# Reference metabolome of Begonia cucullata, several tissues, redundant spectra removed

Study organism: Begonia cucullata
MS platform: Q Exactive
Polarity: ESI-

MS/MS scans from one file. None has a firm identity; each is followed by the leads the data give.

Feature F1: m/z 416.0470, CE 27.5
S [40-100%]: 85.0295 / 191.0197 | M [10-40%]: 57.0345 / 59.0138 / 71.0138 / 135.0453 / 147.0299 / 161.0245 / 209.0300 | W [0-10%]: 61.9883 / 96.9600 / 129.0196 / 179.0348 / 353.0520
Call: Fragments with one fitting formula: 129.0196 C5H5O4-, 85.0295 C4H5O2-, 71.0138 C3H3O2-, 59.0138 C2H3O2-, 57.0345 C3H5O-.

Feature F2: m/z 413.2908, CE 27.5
S [40-100%]: 59.0138 [C2H3O2-]
Call: Likely formula C23H42O6 ([M-H]-, ion C23H41O6-).

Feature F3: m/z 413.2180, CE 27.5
S [40-100%]: 125.0973 [C8H13O-] / 129.0923 [C7H13O2-] / 141.0921 [C8H13O2-] | M [10-40%]: 61.9883 / 127.0766 [C7H11O2-] / 167.1076 [C10H15O2-] / 199.1339 [C11H19O3-] / 291.1972 [C18H27O3-] / 323.2227 [C19H31O4- loss of C2H2O4] | W [0-10%]: 57.0343 [C3H5O-] / 59.0138 [C2H3O2-] / 88.9879 [C2HO4-] / 97.0659 [C6H9O-] / 99.0813 [C6H11O-]
Call: Tentative composition C21H33O8-.

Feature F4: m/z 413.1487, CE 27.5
S [40-100%]: 96.9601 [HO4S-] / 413.1484 [C16H29O10S- (precursor)] | M [10-40%]: 59.0138 [C2H3O2-] / 273.1707 [C14H25O5-] / 333.1913 | W [0-10%]: 57.0343 / 195.1393 [C12H19O2-] / 211.1704 / 271.1914 / 289.1471 / 315.1815 / 334.1952 / 351.1473 / 353.1270
Call: Likely formula C16H30O10S ([M-H]-, ion C16H29O10S-).

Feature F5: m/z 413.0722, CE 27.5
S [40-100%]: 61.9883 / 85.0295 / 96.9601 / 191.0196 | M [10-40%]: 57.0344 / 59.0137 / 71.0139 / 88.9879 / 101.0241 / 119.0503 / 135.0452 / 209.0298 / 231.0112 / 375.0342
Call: Fragments with one fitting formula: 85.0295 C4H5O2-, 71.0139 C3H3O2-, 59.0137 C2H3O2-, 57.0344 C3H5O-.

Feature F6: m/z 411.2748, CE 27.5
S [40-100%]: 59.0138 [C2H3O2-] | W [0-10%]: 71.1493
Call: Likely formula C23H40O6 ([M-H]-, ion C23H39O6-).

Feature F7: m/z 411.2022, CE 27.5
S [40-100%]: 75.0087 [C2H3O3-] / 103.0037 [C3H3O4-] | M [10-40%]: 59.0138 [C2H3O2-] / 61.9884 / 125.0972 [C8H13O-] / 379.1731 | W [0-10%]: 71.0139 [C3H3O2-] / 127.0765 [C7H11O2-] / 139.0766 [C8H11O2-] / 141.0554 [C7H9O3-] / 252.1370 / 289.1811 [C18H25O3-] / 307.1910 / 335.1858
Call: Tentative composition C21H31O8-.

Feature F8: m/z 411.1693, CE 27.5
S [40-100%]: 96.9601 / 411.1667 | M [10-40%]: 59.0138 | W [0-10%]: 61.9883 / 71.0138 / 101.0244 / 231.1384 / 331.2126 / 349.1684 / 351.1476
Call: Fragments with one fitting formula: 59.0138 C2H3O2-. Tentative formulas, best first: C17H31O9S- (score 0.32, explains 74%).

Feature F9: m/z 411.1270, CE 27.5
S [40-100%]: 118.0510 [C4H8NO3-] | M [10-40%]: 72.0091 [C2H2NO2-] / 74.0247 [C2H4NO2- glycinate] / 100.0041 [C3H2NO3-] / 144.0303 [C5H6NO4-] | W [0-10%]: 57.0344 / 59.0139 / 61.9883 / 71.0138 / 85.0295 [C4H5O2-] / 100.0402 / 147.0297 / 160.0264
Call: [M-H]- of C15H20N6O8, probably N6-Threonylcarbamoyladenosine, CC(O)C(NC(=O)Nc1ncnc2c1ncn2C1OC(CO)C(O)C1O)C(=O)O.
Structure candidates for C15H20N6O8 [M-H]-, most likely first: N6-Threonylcarbamoyladenosine, CC(O)C(NC(=O)Nc1ncnc2c1ncn2C1OC(CO)C(O)C1O)C(=O)O: 86% | other: 14%

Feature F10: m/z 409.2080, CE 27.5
S [40-100%]: 59.0138 [C2H3O2-] | M [10-40%]: 61.9883 / 187.1340 [C10H19O3-] | W [0-10%]: 71.0137 / 85.0296 [C4H5O2-] / 101.0245 / 113.0248 / 161.0461 / 307.1755 / 349.1865 [C16H29O8- loss of C2H4O2]
Call: Tentative composition C18H33O10-.

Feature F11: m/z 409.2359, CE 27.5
S [40-100%]: 78.9590 [O3P-] / 152.9958 [C3H6O5P-] | M [10-40%]: 409.2359 [C19H38O7P- (precursor)] | W [0-10%]: 96.9696 [H2O4P-] / 171.0067 / 255.2337
Call: Likely the lipid LPA 16:0 (C19H39O7P, [M-H]-).

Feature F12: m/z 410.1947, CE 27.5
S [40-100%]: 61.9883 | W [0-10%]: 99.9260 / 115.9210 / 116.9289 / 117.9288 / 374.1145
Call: Tentative formulas, best first: C17H33NO8P- (score 0.32, explains 52%).

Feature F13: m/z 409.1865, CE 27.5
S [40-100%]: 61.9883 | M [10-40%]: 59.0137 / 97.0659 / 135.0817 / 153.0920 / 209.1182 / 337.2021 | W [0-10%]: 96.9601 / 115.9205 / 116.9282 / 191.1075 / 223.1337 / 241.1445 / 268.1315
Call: Fragments with one fitting formula: 135.0817 C9H11O-, 97.0659 C6H9O-, 59.0137 C2H3O2-.

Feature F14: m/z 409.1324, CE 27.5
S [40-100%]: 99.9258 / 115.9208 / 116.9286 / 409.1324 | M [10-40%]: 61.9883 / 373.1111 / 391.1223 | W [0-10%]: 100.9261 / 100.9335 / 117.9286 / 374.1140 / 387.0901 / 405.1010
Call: Precursor loses H2O to 391.1223, 2 H2O to 373.1111.

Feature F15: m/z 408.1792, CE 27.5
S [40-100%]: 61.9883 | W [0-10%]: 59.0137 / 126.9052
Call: Tentative formulas, best first: C22H25F3NO3- (score 0.16, explains 72%).

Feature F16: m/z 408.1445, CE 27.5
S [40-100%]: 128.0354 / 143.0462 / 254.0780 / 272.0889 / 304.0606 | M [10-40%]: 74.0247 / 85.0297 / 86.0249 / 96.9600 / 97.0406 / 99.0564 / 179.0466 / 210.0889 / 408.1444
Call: Tentative formulas, best first: C15H26N3O8S- (score 0.84, explains 90%). Top candidate: [M-H]- of C15H27N3O8S. Assuming C15H26N3O8S-: fragments: 304.0606 C10H14N3O6S-, 272.0889 C10H14N3O6-, 254.0780 C10H12N3O5-, 210.0889 C9H12N3O3-, 179.0466 C8H7N2O3-, 143.0462 C5H7N2O3-, 128.0354 C5H6NO3-, 99.0564 C4H7N2O-, 97.0406 C4H5N2O-, 96.9600 HO4S-, 86.0249 C3H4NO2-, 85.0297 C4H5O2-, 74.0247 C2H4NO2-.

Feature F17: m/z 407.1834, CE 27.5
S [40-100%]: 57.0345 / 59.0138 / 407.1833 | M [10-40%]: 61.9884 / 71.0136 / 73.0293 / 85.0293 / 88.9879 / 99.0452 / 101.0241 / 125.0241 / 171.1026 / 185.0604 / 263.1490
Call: Fragments with one fitting formula: 99.0452 C5H7O2-, 85.0293 C4H5O2-, 73.0293 C3H5O2-, 71.0136 C3H3O2-, 59.0138 C2H3O2-, 57.0345 C3H5O-.

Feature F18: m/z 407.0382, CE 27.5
S [40-100%]: 85.0295 [C4H5O2-] | M [10-40%]: 57.0345 [C3H5O-] / 59.0138 [C2H3O2-] / 71.0138 [C3H3O2-] / 129.0194 [C5H5O4-] / 135.0452 [C8H7O2-] / 147.0300 [C5H7O5-] / 191.0197 [C6H7O7-] / 209.0303 [C6H9O8-] | W [0-10%]: 99.0452 [C5H7O2-] / 101.0245 [C4H5O3-] / 111.0087 [C5H3O3-] / 116.0505 / 371.0615
Call: [M+Cl]- of C15H16O11; a weak lead is 2-O-caffeoylglucaric acid, O=C(C=Cc1ccc(O)c(O)c1)OC(C(=O)O)C(O)C(O)C(O)C(=O)O or something close to it.
Structure candidates for C15H16O11 [M+Cl]-, most likely first: 2-O-caffeoylglucaric acid, O=C(C=Cc1ccc(O)c(O)c1)OC(C(=O)O)C(O)C(O)C(O)C(=O)O: 35% | O=C(C=Cc1ccc(O)c(O)c1)OC(=O)C(O)C(O)C(O)C(O)C(=O)O: 8% | other: 57%

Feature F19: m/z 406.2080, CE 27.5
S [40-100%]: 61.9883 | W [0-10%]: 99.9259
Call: Tentative composition C18H32NO9-.

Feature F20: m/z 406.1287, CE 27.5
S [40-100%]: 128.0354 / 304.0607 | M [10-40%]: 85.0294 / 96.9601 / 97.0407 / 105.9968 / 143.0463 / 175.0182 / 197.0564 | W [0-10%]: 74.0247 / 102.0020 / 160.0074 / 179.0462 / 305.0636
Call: Fragments with one fitting formula: 143.0463 C5H7N2O3-, 128.0354 C5H6NO3-, 97.0407 C4H5N2O-, 85.0294 C4H5O2-, 74.0247 C2H4NO2-. Tentative formulas, best first: C15H24N3O8S- (score 0.24, explains 85%).

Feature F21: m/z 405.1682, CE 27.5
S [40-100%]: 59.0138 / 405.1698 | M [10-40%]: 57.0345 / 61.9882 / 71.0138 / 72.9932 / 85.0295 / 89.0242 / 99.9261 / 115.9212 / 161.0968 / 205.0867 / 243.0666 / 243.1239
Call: Fragments with one fitting formula: 89.0242 C3H5O3-, 85.0295 C4H5O2-, 72.9932 C2HO3-, 71.0138 C3H3O2-, 59.0138 C2H3O2-, 57.0345 C3H5O-.

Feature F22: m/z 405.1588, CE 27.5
S [40-100%]: 79.9574 / 96.9601 [HO4S-] / 405.1585 [C18H29O8S- (precursor)] | W [0-10%]: 59.0137 / 61.9883 / 80.9651 [HO3S-] / 115.9206 / 209.1180 / 307.1903
Call: Tentative composition C18H29O8S-.

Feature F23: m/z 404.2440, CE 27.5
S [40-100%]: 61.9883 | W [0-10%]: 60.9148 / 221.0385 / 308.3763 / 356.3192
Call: Tentative composition C23H34NO5-.

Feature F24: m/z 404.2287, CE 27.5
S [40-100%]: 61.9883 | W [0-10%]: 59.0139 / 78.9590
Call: Fragments with one fitting formula: 59.0139 C2H3O2-. Tentative formulas, best first: C19H34NO8- (score 0.76, explains 67%).

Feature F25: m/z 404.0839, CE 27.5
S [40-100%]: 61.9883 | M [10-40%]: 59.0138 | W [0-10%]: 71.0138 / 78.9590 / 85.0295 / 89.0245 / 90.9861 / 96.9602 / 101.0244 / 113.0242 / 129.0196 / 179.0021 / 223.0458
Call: Fragments with one fitting formula: 85.0295 C4H5O2-, 59.0138 C2H3O2-.

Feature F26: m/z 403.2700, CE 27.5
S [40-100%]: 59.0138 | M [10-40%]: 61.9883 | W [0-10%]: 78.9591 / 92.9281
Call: Fragments with one fitting formula: 59.0138 C2H3O2-. Tentative formulas, best first: C21H39O7- (score 0.75, explains 46%).

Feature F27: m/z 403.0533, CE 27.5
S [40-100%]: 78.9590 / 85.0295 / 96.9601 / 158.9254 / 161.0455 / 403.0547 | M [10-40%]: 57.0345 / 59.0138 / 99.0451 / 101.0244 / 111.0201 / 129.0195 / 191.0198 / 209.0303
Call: Fragments with one fitting formula: 129.0195 C5H5O4-, 111.0201 C4H3N2O2-, 101.0244 C4H5O3-, 99.0451 C5H7O2-, 85.0295 C4H5O2-, 59.0138 C2H3O2-, 57.0345 C3H5O-.

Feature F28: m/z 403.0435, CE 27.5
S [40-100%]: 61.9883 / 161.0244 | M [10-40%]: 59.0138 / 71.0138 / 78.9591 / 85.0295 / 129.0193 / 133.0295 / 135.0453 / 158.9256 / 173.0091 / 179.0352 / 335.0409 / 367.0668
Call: Precursor loses HCl to 367.0668. Fragments with one fitting formula: 85.0295 C4H5O2-, 71.0138 C3H3O2-, 59.0138 C2H3O2-.

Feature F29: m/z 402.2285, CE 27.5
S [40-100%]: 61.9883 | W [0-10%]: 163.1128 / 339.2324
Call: Tentative formulas, best first: C23H32NO5- (score 0.83, explains 58%).
